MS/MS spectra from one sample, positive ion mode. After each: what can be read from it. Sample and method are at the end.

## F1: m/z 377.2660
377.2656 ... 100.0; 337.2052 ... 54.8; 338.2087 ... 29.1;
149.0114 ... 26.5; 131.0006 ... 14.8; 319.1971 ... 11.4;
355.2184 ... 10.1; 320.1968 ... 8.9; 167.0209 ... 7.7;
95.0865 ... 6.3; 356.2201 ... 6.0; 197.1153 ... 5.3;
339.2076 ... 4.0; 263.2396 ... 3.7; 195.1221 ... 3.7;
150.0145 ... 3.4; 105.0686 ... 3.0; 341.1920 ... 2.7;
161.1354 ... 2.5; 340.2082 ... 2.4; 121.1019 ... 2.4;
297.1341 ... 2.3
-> Composition C21H38NaO4+; not identified further. Another ion of the same compound would help confirm this. Some main peaks are unassigned, so the spectrum may be mixed. Eluted at 490 s.

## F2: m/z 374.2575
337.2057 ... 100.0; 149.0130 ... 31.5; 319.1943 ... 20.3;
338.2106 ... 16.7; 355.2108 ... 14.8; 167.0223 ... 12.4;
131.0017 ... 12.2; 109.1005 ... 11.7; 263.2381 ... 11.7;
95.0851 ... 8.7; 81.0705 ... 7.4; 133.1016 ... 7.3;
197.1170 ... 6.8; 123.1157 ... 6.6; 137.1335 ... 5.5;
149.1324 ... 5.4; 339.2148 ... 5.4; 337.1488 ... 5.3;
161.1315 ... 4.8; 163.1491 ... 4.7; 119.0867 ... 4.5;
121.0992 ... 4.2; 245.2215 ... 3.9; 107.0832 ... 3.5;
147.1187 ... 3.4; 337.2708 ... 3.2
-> Low-mass fragments fit 149.1324 C11H17+, 133.1016 C10H13+, 95.0851 C7H11+, 81.0705 C6H9+. Eluted at 491 s.

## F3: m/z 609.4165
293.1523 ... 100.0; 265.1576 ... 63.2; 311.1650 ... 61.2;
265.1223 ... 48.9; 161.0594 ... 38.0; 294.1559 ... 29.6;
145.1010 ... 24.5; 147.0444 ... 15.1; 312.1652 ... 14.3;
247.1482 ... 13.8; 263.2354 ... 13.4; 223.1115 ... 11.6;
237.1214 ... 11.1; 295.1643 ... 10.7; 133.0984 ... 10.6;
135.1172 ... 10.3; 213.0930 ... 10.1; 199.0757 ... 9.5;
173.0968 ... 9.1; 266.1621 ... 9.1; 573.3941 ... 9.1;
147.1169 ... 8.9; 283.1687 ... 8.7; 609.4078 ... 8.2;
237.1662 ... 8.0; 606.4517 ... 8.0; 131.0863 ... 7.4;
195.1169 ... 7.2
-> Best ion formula, uncertain: C38H57O6+. Eluted at 543 s.

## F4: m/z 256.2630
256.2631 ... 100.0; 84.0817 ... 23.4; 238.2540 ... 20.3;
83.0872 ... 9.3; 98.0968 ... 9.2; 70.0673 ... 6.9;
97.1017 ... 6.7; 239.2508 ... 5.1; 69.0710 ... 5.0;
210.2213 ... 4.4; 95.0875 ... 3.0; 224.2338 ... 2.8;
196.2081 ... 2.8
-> Best ion formula, uncertain: C16H34NO+. This spectrum alone may not be enough to confirm it. Confidence 0.83. Eluted at 552 s.
Peak assignments: m/z 256.2631 C16H34NO+ (precursor); m/z 238.2540 C16H32N+ (H2O lost); m/z 210.2213 C14H28N+ (C2H6O lost); m/z 98.0968 C6H12N+; m/z 97.1017 C7H13+; m/z 84.0817 C5H10N+

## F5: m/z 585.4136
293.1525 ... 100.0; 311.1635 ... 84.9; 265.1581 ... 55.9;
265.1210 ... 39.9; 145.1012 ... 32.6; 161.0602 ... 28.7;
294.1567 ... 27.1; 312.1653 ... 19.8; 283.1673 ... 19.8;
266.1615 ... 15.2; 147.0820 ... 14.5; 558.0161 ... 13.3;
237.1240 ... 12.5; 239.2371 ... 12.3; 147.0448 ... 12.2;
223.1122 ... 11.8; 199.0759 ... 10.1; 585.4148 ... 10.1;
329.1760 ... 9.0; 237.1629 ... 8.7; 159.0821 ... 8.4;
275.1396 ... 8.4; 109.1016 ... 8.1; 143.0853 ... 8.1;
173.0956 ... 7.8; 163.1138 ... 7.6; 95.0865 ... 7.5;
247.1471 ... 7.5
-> Low-mass fragments fit 145.1012 C11H13+, 143.0853 C11H11+, 109.1016 C8H13+. Eluted at 560 s.

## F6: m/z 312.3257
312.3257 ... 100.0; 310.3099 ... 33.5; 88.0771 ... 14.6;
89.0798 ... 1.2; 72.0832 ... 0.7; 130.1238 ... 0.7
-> Composition C20H42NO+; not identified further. This scan alone may not settle the call. Eluted at 565 s.

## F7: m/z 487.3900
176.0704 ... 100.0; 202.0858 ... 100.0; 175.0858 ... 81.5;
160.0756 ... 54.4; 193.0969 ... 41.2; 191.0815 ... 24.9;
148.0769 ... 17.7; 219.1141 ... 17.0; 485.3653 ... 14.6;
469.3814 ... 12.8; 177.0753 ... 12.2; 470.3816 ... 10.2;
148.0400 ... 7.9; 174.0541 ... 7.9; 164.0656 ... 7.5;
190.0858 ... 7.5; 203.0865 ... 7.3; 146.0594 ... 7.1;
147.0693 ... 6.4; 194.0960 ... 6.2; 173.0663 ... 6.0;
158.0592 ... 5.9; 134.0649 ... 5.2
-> Ion C30H51N2O3+, likely [M+H]+ of C30H50N2O3; structure open. Confidence 0.77. Eluted at 566 s.
Peak assignments: m/z 202.0858 C12H12NO2+; m/z 194.0960 C14H12N+; m/z 193.0969 C10H13N2O2+; m/z 191.0815 C10H11N2O2+; m/z 190.0858 C11H12NO2+; m/z 176.0704 C10H10NO2+; m/z 175.0858 C10H11N2O+; m/z 174.0541 C10H8NO2+; m/z 160.0756 C10H10NO+; m/z 158.0592 C10H8NO+; m/z 148.0400 C8H6NO2+; m/z 146.0594 C9H8NO+
Candidates for C30H50N2O3 [M+H]+, with the chance of each: 0.29 20-hydroxy-N-[2-(5-hydroxy-1H-indol-3-yl)ethyl]icosanamide, O=C(CCCCCCCCCCCCCCCCCCCO)NCCc1c[nH]c2ccc(O)cc12; 0.07 CCCCCCCCCCCCCCCCCC(O)CC(=O)NCCc1c[nH]c2ccc(O)cc12 (in silico); 0.64 not listed

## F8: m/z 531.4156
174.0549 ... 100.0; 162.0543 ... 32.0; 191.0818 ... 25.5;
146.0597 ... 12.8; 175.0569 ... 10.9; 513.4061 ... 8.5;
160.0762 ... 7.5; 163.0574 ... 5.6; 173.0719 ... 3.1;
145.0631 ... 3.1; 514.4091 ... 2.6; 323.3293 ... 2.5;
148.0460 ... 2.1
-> Ion C32H55N2O4+, likely [M+H]+ of C32H54N2O4; structure open. Class: Indoles and derivatives. Confidence 0.81. Eluted at 569 s.
Peak assignments: m/z 513.4061 C32H53N2O3+ (H2O lost); m/z 191.0818 C10H11N2O2+; m/z 174.0549 C10H8NO2+; m/z 162.0543 C9H8NO2+; m/z 160.0762 C10H10NO+; m/z 146.0597 C9H8NO+
Candidates for C32H54N2O4 [M+H]+, with the chance of each: 0.14 CCCCCCCCCCCCCCCCCCCCCC(=O)NCCC1(O)C(=O)Nc2ccc(O)cc21 (in silico); 0.86 not listed

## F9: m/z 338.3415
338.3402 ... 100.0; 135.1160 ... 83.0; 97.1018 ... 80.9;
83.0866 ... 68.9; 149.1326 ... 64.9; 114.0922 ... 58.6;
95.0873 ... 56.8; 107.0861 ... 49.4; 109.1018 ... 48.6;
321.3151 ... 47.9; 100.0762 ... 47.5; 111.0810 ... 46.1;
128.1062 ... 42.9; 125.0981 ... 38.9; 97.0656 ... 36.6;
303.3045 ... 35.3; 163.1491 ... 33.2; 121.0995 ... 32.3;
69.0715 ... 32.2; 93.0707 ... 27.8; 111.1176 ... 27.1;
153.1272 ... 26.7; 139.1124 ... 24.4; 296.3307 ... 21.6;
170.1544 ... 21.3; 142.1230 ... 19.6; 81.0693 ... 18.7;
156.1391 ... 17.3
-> Ion C22H44NO+, likely [M+H]+ of C22H43NO; structure open. Confidence 0.96. Eluted at 585 s.
Peak assignments: m/z 338.3402 C22H44NO+ (precursor); m/z 321.3151 C22H41O+ (NH3 lost); m/z 303.3045 C22H39+ (H2O + NH3 lost); m/z 296.3307 C20H42N+ (C2H2O lost); m/z 170.1544 C10H20NO+; m/z 163.1491 C12H19+; m/z 156.1391 C9H18NO+; m/z 153.1272 C10H17O+; m/z 149.1326 C11H17+; m/z 142.1230 C8H16NO+; m/z 139.1124 C9H15O+; m/z 135.1160 C10H15+; m/z 128.1062 C7H14NO+; m/z 114.0922 C6H12NO+; m/z 111.1176 C8H15+; m/z 111.0810 C7H11O+; m/z 109.1018 C8H13+; m/z 107.0861 C8H11+; m/z 100.0762 C5H10NO+; m/z 97.1018 C7H13+; m/z 97.0656 C6H9O+; m/z 93.0707 C7H9+; m/z 83.0866 C6H11+; m/z 81.0693 C6H9+

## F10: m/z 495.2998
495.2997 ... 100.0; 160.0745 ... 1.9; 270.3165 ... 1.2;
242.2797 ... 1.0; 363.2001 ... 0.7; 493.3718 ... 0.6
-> Composition C29H45NaO3P+; not identified further. Another ion of the same compound would help confirm this. Eluted at 588 s.

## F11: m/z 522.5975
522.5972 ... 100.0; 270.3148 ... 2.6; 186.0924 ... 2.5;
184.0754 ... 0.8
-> Composition C36H76N+; not identified further. Eluted at 600 s.

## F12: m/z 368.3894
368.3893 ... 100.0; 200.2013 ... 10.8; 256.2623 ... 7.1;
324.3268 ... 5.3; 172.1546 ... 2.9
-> Best ion formula, uncertain: C24H50NO+. Confidence 0.83. Eluted at 618 s.
Peak assignments: m/z 368.3893 C24H50NO+ (precursor); m/z 324.3268 C21H42NO+ (C3H8 lost); m/z 200.2013 C12H26NO+
Candidates for C24H49NO [M+H]+, with the chance of each: 0.07 N-dodecyldodecanamide, CCCCCCCCCCCCNC(=O)CCCCCCCCCCC; 0.05 14-methyl-N-octylpentadecanamide, CCCCCCCCNC(=O)CCCCCCCCCCCCC(C)C; 0.03 N-octylhexadecanamide, CCCCCCCCCCCCCCCC(=O)NCCCCCCCC; 0.85 not listed

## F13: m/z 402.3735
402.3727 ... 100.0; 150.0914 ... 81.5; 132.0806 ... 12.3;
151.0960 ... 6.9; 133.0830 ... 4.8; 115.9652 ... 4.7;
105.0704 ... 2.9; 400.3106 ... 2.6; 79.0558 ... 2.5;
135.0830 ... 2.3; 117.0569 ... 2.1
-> Ion C27H48NO+, likely [M+H]+ of C27H47NO; structure open. Confidence 0.77. Eluted at 631 s.
Peak assignments: m/z 402.3727 C27H48NO+ (precursor); m/z 150.0914 C9H12NO+; m/z 132.0806 C9H10N+
Candidates for C27H47NO [M+H]+, with the chance of each: 0.18 N-octadecyl-3-phenylpropanamide, CCCCCCCCCCCCCCCCCCNC(=O)CCc1ccccc1; 0.11 CCCCCCCCCCCCCCCCCCNC(=O)c1ccc(CC)cc1 (in silico); 0.71 not listed

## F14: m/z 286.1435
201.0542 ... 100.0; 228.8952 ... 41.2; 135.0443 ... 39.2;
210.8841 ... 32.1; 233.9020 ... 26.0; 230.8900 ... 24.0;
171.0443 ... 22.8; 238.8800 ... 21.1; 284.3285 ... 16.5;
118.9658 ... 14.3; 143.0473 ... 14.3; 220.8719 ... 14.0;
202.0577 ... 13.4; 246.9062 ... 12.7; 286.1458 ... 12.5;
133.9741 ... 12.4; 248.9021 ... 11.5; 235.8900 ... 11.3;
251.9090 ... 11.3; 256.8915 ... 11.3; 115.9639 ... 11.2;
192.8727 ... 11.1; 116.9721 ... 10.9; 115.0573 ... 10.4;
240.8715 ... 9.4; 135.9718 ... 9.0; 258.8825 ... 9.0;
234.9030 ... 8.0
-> Composition C17H20NO3+; not identified further. This scan alone may not settle the call. Some main peaks are unassigned, so the spectrum may be mixed. Eluted at 645 s.

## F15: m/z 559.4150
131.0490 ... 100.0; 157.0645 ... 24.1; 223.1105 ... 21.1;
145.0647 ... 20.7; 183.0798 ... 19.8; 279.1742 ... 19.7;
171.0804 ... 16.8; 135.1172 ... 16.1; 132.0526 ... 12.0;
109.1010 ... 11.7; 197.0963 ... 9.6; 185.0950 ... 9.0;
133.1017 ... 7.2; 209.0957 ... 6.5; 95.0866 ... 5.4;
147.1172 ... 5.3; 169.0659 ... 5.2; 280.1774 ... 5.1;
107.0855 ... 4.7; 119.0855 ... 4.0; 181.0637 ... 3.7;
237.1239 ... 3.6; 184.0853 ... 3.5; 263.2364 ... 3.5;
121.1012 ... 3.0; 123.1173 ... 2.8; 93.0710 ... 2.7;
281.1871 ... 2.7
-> Best ion formula, uncertain: C38H55O3+. Another ion of the same compound would help confirm this. Confidence 0.82. Eluted at 647 s.
Peak assignments: m/z 279.1742 C20H23O+; m/z 209.0957 C15H13O+; m/z 197.0963 C14H13O+; m/z 183.0798 C13H11O+; m/z 171.0804 C12H11O+; m/z 157.0645 C11H9O+; m/z 147.1172 C11H15+; m/z 145.0647 C10H9O+; m/z 135.1172 C10H15+; m/z 133.1017 C10H13+; m/z 131.0490 C9H7O+; m/z 119.0855 C9H11+; m/z 109.1010 C8H13+; m/z 107.0855 C8H11+; m/z 95.0866 C7H11+

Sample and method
Source given for the study: food metagenome
Acquired on: maXis
Method: dilution 1x
Extract: ethanol
Material: AA Kenyan coffee beans raw
Study: GFOP - Food - Plate16 fruit/veg
